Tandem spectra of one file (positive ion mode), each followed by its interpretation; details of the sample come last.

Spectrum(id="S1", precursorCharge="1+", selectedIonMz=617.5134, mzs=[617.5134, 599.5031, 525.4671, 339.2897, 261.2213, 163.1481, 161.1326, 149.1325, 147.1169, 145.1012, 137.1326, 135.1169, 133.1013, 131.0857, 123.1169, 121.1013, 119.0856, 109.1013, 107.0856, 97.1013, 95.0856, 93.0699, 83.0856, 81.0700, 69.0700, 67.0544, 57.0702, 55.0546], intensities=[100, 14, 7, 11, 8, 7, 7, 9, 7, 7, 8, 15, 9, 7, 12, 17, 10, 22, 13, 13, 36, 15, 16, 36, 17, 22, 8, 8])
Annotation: Best ion formula, uncertain: C39H69O5+. Retention 582 s.
Peak formulas, by exact mass: 55.0546 C4H7+; 57.0702 C4H9+; 67.0544 C5H7+; 69.0700 C5H9+; 81.0700 C6H9+; 83.0856 C6H11+; 93.0699 C7H9+; 95.0856 C7H11+; 97.1013 C7H13+; 107.0856 C8H11+; 109.1013 C8H13+; 119.0856 C9H11+; 121.1013 C9H13+; 123.1169 C9H15+; 131.0857 C10H11+; 133.1013 C10H13+; 135.1169 C10H15+; 137.1326 C10H17+; 145.1012 C11H13+; 147.1169 C11H15+; 149.1325 C11H17+; 161.1326 C12H17+; 163.1481 C12H19+; 261.2213 C18H29O+; 339.2897 C21H39O3+; 525.4671 C36H61O2+ (loss of C3H8O3); 599.5031 C39H67O4+ (loss of H2O); 617.5134 C39H69O5+ precursor

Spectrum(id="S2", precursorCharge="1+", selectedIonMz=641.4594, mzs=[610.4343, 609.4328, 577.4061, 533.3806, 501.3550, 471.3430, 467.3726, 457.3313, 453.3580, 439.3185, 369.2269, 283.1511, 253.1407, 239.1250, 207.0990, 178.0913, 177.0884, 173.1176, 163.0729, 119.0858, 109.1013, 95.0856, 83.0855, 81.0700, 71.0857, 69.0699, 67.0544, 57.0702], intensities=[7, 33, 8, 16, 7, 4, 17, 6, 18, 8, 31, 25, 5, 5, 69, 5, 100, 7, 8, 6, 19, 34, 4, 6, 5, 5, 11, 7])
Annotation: Losses from the precursor: CH4O to 609.4328. Fragments with one fitting formula: 173.1176 C9H17O3+, 119.0858 C9H11+, 109.1013 C8H13+, 95.0856 C7H11+, 81.0700 C6H9+, 71.0857 C5H11+, 67.0544 C5H7+, 57.0702 C4H9+. No confident formula. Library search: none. Retention 583 s.

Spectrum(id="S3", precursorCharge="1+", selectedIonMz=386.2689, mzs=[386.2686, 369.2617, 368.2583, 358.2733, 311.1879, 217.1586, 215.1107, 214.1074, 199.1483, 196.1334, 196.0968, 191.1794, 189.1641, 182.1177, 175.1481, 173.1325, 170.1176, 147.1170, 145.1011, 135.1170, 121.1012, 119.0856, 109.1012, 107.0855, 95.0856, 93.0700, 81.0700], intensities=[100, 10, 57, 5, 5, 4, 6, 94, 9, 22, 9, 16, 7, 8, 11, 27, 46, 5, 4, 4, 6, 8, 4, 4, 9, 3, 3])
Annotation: Ion C24H36NO3+, likely [M+H]+ of C24H35NO3; structure open. Retention 584 s.
Peak formulas, by exact mass: 95.0856 C7H11+; 107.0855 C8H11+; 119.0856 C9H11+; 121.1012 C9H13+; 145.1011 C11H13+; 147.1170 C11H15+; 170.1176 C9H16NO2+; 173.1325 C13H17+; 175.1481 C13H19+; 182.1177 C10H16NO2+; 189.1641 C14H21+; 191.1794 C14H23+; 196.0968 C10H14NO3+; 196.1334 C11H18NO2+; 199.1483 C15H19+; 217.1586 C15H21O+; 358.2733 C23H36NO2+ (loss of CO); 368.2583 C24H34NO2+ (loss of H2O); 386.2686 C24H36NO3+ precursor

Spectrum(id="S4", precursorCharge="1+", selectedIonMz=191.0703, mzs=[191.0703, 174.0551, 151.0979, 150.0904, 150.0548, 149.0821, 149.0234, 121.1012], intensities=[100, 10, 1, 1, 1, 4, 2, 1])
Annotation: Composition C11H11O3+; not identified further. This scan alone may not settle the call. Retention 585 s.

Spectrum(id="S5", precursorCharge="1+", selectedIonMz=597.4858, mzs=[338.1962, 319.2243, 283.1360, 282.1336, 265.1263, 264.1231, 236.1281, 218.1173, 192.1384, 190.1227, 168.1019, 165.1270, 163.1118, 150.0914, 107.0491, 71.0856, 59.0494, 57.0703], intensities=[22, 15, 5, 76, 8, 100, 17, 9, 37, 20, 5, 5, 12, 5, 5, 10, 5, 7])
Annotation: Fragments with one fitting formula: 163.1118 C11H15O+, 71.0856 C5H11+, 57.0703 C4H9+. No confident formula. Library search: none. Retention 585 s.

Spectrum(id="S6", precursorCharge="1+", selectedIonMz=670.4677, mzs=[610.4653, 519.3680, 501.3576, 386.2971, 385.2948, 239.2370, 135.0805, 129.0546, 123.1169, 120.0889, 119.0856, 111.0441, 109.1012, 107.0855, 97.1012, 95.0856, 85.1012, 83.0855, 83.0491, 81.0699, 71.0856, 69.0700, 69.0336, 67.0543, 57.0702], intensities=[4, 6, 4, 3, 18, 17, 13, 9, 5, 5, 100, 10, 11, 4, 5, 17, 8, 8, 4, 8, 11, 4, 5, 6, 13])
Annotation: Ion C40H64NO7+, likely [M+NH4]+ of C40H60O7; structure open. Retention 586 s.
Peak formulas, by exact mass: 57.0702 C4H9+; 67.0543 C5H7+; 69.0336 C4H5O+; 69.0700 C5H9+; 71.0856 C5H11+; 81.0699 C6H9+; 83.0855 C6H11+; 85.1012 C6H13+; 95.0856 C7H11+; 97.1012 C7H13+; 107.0855 C8H11+; 109.1012 C8H13+; 111.0441 C6H7O2+; 119.0856 C9H11+; 123.1169 C9H15+; 129.0546 C6H9O3+; 135.0805 C9H11O+; 239.2370 C16H31O+; 385.2948 C22H41O5+; 519.3680 C31H51O6+

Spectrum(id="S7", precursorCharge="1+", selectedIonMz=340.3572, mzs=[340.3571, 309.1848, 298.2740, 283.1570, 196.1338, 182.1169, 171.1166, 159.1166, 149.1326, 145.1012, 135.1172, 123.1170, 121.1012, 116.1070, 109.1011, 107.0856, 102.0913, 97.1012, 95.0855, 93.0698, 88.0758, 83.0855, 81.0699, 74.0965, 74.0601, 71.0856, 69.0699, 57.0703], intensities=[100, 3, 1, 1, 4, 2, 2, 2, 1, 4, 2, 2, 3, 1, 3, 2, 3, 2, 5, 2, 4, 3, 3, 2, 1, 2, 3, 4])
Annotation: [M+H]+ of C22H45NO; a weak lead is Docosanamide, CCCCCCCCCCCCCCCCCCCCCC(N)=O or something close to it. Likely class: Fatty Acyls. Retention 586 s.
Peak formulas, by exact mass: 57.0703 C4H9+; 69.0699 C5H9+; 71.0856 C5H11+; 74.0601 C3H8NO+; 74.0965 C4H12N+; 81.0699 C6H9+; 83.0855 C6H11+; 88.0758 C4H10NO+; 93.0698 C7H9+; 95.0855 C7H11+; 97.1012 C7H13+; 102.0913 C5H12NO+; 107.0856 C8H11+; 109.1011 C8H13+; 116.1070 C6H14NO+; 121.1012 C9H13+; 123.1170 C9H15+; 135.1172 C10H15+; 149.1326 C11H17+; 340.3571 C22H46NO+ precursor
Ranked candidates for C22H45NO [M+H]+: Docosanamide, CCCCCCCCCCCCCCCCCCCCCC(N)=O 39%; other 61%

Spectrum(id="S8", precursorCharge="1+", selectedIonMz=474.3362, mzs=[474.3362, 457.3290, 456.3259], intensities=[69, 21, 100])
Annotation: Best ion formula, uncertain: C32H44NO2+. Retention 587 s.
Peak formulas, by exact mass: 456.3259 C32H42NO+ (loss of H2O); 474.3362 C32H44NO2+ precursor

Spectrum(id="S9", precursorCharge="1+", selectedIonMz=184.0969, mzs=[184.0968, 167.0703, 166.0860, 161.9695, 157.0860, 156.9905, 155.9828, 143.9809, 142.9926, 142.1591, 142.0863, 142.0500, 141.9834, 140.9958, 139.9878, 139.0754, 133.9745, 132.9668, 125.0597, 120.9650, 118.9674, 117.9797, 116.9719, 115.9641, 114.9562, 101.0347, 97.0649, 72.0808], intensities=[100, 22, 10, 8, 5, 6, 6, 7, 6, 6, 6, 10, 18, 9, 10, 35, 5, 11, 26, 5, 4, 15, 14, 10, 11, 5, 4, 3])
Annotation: Composition C9H14NO3+; not identified further. Retention 587 s.

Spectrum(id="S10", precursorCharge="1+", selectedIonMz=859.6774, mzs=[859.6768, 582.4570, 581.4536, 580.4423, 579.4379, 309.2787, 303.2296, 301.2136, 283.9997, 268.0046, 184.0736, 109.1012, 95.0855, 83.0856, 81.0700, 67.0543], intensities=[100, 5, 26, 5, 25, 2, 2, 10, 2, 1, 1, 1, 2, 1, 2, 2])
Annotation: Best ion formula, uncertain: C54H92NaO6+. Retention 587 s.
Peak formulas, by exact mass: 67.0543 C5H7+; 81.0700 C6H9+; 83.0856 C6H11+; 95.0855 C7H11+; 301.2136 C18H30NaO2+; 303.2296 C18H32NaO2+; 309.2787 C20H37O2+; 579.4379 C36H60NaO4+; 581.4536 C36H62NaO4+; 859.6768 C54H92NaO6+ precursor

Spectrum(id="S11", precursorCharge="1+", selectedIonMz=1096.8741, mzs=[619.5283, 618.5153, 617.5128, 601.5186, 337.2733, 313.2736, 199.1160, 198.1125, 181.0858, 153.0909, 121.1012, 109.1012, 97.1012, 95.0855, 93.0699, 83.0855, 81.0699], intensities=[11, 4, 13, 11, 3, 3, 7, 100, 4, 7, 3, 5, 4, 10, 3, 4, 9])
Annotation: Fragments with one fitting formula: 109.1012 C8H13+, 95.0855 C7H11+, 81.0699 C6H9+. No confident formula. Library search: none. Retention 587 s.

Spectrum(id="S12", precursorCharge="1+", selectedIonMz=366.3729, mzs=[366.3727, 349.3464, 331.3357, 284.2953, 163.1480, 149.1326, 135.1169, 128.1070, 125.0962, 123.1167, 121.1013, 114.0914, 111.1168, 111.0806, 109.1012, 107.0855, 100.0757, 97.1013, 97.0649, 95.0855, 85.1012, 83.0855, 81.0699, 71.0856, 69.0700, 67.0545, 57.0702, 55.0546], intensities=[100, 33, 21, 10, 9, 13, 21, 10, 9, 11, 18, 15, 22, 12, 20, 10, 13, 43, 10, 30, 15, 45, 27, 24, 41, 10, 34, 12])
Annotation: Ion C24H48NO+, likely [M+H]+ of C24H47NO; structure open. Likely class: Fatty Acyls. Retention 588 s.
Peak formulas, by exact mass: 55.0546 C4H7+; 57.0702 C4H9+; 67.0545 C5H7+; 69.0700 C5H9+; 71.0856 C5H11+; 81.0699 C6H9+; 83.0855 C6H11+; 85.1012 C6H13+; 95.0855 C7H11+; 97.0649 C6H9O+; 97.1013 C7H13+; 100.0757 C5H10NO+; 107.0855 C8H11+; 109.1012 C8H13+; 111.0806 C7H11O+; 111.1168 C8H15+; 114.0914 C6H12NO+; 121.1013 C9H13+; 123.1167 C9H15+; 125.0962 C8H13O+; 128.1070 C7H14NO+; 135.1169 C10H15+; 149.1326 C11H17+; 163.1480 C12H19+; 284.2953 C18H38NO+ (loss of C6H10); 331.3357 C24H43+ (loss of H2O + NH3); 349.3464 C24H45O+ (loss of NH3); 366.3727 C24H48NO+ precursor

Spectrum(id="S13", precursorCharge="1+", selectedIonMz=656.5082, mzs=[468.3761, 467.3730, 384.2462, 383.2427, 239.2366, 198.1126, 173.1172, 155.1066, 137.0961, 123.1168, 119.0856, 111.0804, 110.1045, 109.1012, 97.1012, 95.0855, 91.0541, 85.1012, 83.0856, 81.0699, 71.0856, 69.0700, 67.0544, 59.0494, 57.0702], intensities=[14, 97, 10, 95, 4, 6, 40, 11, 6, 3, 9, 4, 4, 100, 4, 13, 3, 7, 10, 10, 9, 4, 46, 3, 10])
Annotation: Best ion formula, uncertain: C37H70NO8+. Retention 589 s.
Peak formulas, by exact mass: 57.0702 C4H9+; 67.0544 C5H7+; 71.0856 C5H11+; 81.0699 C6H9+; 83.0856 C6H11+; 85.1012 C6H13+; 95.0855 C7H11+; 109.1012 C8H13+; 111.0804 C7H11O+; 119.0856 C9H11+; 137.0961 C9H13O+; 155.1066 C9H15O2+; 173.1172 C9H17O3+; 198.1126 C10H16NO3+; 239.2366 C16H31O+; 383.2427 C21H35O6+; 467.3730 C28H51O5+

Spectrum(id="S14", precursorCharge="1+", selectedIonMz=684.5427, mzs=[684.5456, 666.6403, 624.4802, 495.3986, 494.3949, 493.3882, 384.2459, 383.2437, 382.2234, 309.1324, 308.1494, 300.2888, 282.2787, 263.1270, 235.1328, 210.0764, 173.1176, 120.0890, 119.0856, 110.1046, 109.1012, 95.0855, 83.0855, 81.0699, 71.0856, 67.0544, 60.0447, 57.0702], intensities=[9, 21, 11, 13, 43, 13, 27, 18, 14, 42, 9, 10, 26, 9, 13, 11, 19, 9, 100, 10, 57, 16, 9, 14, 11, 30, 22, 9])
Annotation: Best ion formula, uncertain: C39H74NO8+. Retention 591 s.
Peak formulas, by exact mass: 57.0702 C4H9+; 67.0544 C5H7+; 71.0856 C5H11+; 81.0699 C6H9+; 83.0855 C6H11+; 95.0855 C7H11+; 109.1012 C8H13+; 119.0856 C9H11+; 173.1176 C9H17O3+; 210.0764 C10H12NO4+; 235.1328 C14H19O3+; 263.1270 C15H19O4+; 282.2787 C18H36NO+; 300.2888 C18H38NO2+; 308.1494 C16H22NO5+; 309.1324 C16H21O6+; 383.2437 C21H35O6+; 493.3882 C30H53O5+; 494.3949 C30H54O5+•; 684.5456 C39H74NO8+ precursor

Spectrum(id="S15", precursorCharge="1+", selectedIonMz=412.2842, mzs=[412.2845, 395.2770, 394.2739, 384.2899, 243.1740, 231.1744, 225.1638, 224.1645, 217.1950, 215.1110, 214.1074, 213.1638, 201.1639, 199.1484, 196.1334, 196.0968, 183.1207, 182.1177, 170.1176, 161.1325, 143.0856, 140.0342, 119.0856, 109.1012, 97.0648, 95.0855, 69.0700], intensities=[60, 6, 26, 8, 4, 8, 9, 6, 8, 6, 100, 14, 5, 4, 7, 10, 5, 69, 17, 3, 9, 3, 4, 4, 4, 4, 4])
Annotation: Composition C26H38NO3+; not identified further. Likely class: Prenol lipids. Retention 591 s.
Peak formulas, by exact mass: 95.0855 C7H11+; 109.1012 C8H13+; 119.0856 C9H11+; 143.0856 C11H11+; 170.1176 C9H16NO2+; 182.1177 C10H16NO2+; 196.0968 C10H14NO3+; 196.1334 C11H18NO2+; 201.1639 C15H21+; 213.1638 C16H21+; 217.1950 C16H25+; 224.1645 C13H22NO2+; 225.1638 C17H21+; 231.1744 C16H23O+; 243.1740 C17H23O+; 384.2899 C25H38NO2+ (loss of CO); 394.2739 C26H36NO2+ (loss of H2O); 412.2845 C26H38NO3+ precursor

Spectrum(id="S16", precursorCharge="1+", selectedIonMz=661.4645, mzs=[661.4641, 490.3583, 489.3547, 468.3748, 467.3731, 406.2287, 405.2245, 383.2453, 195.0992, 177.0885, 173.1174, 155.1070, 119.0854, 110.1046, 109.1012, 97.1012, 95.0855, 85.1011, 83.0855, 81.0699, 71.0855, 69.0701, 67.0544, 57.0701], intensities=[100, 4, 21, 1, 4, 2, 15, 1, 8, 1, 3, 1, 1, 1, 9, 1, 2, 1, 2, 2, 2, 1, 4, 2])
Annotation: Best ion formula, uncertain: C37H66NaO8+. Retention 591 s.
Peak formulas, by exact mass: 57.0701 C4H9+; 67.0544 C5H7+; 71.0855 C5H11+; 81.0699 C6H9+; 83.0855 C6H11+; 85.1011 C6H13+; 95.0855 C7H11+; 109.1012 C8H13+; 119.0854 C9H11+; 173.1174 C9H17O3+; 195.0992 C9H16NaO3+; 405.2245 C21H34NaO6+; 467.3731 C28H51O5+; 489.3547 C28H50NaO5+; 661.4641 C37H66NaO8+ precursor

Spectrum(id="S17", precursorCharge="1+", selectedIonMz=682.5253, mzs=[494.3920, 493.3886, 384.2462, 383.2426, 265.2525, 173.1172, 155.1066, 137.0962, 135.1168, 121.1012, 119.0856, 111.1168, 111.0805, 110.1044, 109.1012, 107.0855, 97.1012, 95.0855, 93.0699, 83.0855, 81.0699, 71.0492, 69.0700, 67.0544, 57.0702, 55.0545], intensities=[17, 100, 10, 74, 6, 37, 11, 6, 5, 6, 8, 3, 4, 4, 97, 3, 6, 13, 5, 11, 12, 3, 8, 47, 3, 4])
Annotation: Best ion formula, uncertain: C39H72NO8+. Retention 592 s.
Peak formulas, by exact mass: 55.0545 C4H7+; 67.0544 C5H7+; 69.0700 C5H9+; 81.0699 C6H9+; 83.0855 C6H11+; 93.0699 C7H9+; 95.0855 C7H11+; 97.1012 C7H13+; 109.1012 C8H13+; 111.0805 C7H11O+; 119.0856 C9H11+; 121.1012 C9H13+; 135.1168 C10H15+; 137.0962 C9H13O+; 155.1066 C9H15O2+; 173.1172 C9H17O3+; 265.2525 C18H33O+; 383.2426 C21H35O6+; 493.3886 C30H53O5+

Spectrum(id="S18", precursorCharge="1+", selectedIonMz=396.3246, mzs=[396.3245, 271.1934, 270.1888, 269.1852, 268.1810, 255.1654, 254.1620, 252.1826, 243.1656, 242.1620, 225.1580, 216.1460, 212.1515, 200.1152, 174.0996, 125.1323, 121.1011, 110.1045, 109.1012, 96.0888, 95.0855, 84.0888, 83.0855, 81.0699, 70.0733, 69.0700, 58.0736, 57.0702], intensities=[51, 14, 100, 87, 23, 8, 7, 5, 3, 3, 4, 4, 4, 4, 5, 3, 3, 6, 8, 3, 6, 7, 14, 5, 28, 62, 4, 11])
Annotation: Fragments with one fitting formula: 109.1012 C8H13+, 95.0855 C7H11+, 83.0855 C6H11+, 81.0699 C6H9+, 69.0700 C5H9+, 57.0702 C4H9+. No confident formula. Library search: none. Retention 592 s.

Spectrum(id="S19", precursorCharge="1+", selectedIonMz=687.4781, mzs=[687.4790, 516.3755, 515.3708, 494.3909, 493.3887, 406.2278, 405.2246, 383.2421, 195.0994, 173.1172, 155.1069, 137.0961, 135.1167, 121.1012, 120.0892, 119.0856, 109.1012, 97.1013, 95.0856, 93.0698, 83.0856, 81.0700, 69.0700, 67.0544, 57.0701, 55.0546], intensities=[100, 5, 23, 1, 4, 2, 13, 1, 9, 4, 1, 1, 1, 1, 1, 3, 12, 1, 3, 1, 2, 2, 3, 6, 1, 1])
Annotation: Best ion formula, uncertain: C39H68NaO8+. Retention 593 s.
Peak formulas, by exact mass: 55.0546 C4H7+; 57.0701 C4H9+; 67.0544 C5H7+; 69.0700 C5H9+; 81.0700 C6H9+; 83.0856 C6H11+; 95.0856 C7H11+; 97.1013 C7H13+; 109.1012 C8H13+; 119.0856 C9H11+; 121.1012 C9H13+; 155.1069 C9H15O2+; 173.1172 C9H17O3+; 195.0994 C9H16NaO3+; 383.2421 C21H35O6+; 405.2246 C21H34NaO6+; 493.3887 C30H53O5+; 515.3708 C30H52NaO5+; 687.4790 C39H68NaO8+ precursor

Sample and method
Species: Alternaria
Mass spectrometer: Q Exactive
Preparation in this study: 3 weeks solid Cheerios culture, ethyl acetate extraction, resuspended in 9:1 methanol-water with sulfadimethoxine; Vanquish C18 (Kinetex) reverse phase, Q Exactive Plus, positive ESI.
Time: 3 weeks
Extract: ethyl acetate
Method: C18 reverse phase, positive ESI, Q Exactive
Material: fungal culture extract
Study: Chemical and Genetic Fungal Diversity
Tags: LCMS, ALTERNARIA
